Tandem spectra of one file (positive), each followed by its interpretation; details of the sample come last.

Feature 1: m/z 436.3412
main peaks (> 10 %): 167.0339 [C8H7O4+],149.0233 [C8H5O3+],71.0862 [C5H11+]. other peaks (≤ 10 %): 279.1594 [C16H23O4+ (C10H23N lost)],150.0267,113.1328,57.0707 [C4H9+].
Best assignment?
Ion C26H46NO4+, likely [M+NH4]+ of C26H42O4; structure open. tR 4.7 min.
Chance of each structure for C26H42O4 [M+NH4]+: Dinonyl phthalate, CCCCCCCCCOC(=O)c1ccccc1C(=O)OCCCCCCCCC 11% | Octyl decyl phthalate, CCCCCCCCCCOC(=O)c1ccccc1C(=O)OCCCCCCCC 5% | 1-O-heptyl 2-O-undecyl benzene-1,2-dicarboxylate, CCCCCCCCCCCOC(=O)c1ccccc1C(=O)OCCCCCCC 4% | bis(2-ethylheptyl) benzene-1,2-dicarboxylate, CCCCCC(CC)COC(=O)c1ccccc1C(=O)OCC(CC)CCCCC 3% | not listed 77%

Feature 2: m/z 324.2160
main peaks (> 10 %): 205.0860,176.0552,159.0526,149.0233 [C8H5O3+ (C10H25NO lost)]. other peaks (≤ 10 %): 150.0270,114.0555,70.0657,57.0707.
Identity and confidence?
[M+NH4]+ of C18H26O4; a weak lead is 2-O-(3-methylbutyl) 1-O-pentyl benzene-1,2-dicarboxylate, CCCCCOC(=O)c1ccccc1C(=O)OCCC(C)C or something close to it. Class: Benzene and substituted derivatives. tR 4.8 min.

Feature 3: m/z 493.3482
main peaks (> 10 %): 493.3500 [C27H50NaO6+ precursor],349.2350 [C19H34NaO4+ (C8H16O2 lost)],327.2528,127.1119 [C8H15O+],57.0707 [C4H9+]. other peaks (≤ 10 %): 350.2373,328.2552,149.0233 [C8H5O3+],141.1641 [C10H21+],109.1014 [C8H13+],102.1282,85.1018 [C6H13+],71.0861 [C5H11+],67.0549 [C5H7+].
Best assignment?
Best ion formula, uncertain: C27H50NaO6+. tR 4.8 min.

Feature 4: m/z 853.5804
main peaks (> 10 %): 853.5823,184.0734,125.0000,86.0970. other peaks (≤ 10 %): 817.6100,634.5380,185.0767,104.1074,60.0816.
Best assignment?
Best ion formula, uncertain: C45H84NNaO10P+. The selected precursor is its M+1 isotope peak. tR 4.6 min.

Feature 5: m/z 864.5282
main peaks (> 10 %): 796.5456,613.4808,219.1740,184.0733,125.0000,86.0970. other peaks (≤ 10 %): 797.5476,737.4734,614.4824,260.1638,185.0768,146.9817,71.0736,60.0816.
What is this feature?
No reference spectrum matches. No confident formula. Fragments with one fitting formula: 86.0970 C5H12N+, 60.0816 C3H10N+. tR 4.8 min.

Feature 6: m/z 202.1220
main peaks (> 10 %): 202.1226 [C13H16NO+ precursor],174.0913 [C11H12NO+ (C2H4 lost)]. other peaks (≤ 10 %): 175.0945,173.0832,145.0886,102.0917.
Best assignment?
[M+H]+ of C13H15NO; best candidate, uncertain: 6-ethoxy-2,4-dimethylquinoline, CCOc1ccc2nc(C)cc(C)c2c1. Class: Quinolines and derivatives. tR 4.7 min.
Chance of each structure for C13H15NO [M+H]+: 6-ethoxy-2,4-dimethylquinoline, CCOc1ccc2nc(C)cc(C)c2c1 67% | not listed 33%

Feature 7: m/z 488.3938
main peaks (> 10 %): 328.2561,327.2528 [C19H35O4+ (C8H19NO2 lost)],127.1119 [C8H15O+],109.1015 [C8H13+],57.0707 [C4H9+]. other peaks (≤ 10 %): 128.1155,67.0550 [C5H7+],58.0739.
Best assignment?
Best ion formula, uncertain: C27H54NO6+. tR 4.8 min.

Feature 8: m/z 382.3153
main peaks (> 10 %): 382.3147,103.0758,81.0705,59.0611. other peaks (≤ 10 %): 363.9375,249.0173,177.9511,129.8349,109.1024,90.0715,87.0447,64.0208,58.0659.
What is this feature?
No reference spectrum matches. No confident formula. Fragments with one fitting formula: 109.1024 C8H13+, 87.0447 C4H7O2+, 81.0705 C6H9+, 59.0611 C2H7N2+, 58.0659 C3H8N+. tR 4.7 min.

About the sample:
Organism: Homo sapiens
Preparation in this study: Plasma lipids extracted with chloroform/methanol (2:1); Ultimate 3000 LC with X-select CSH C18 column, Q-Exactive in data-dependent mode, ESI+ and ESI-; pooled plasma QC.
Material: plasma
Extract: chloroform/methanol (2:1)
Dataset: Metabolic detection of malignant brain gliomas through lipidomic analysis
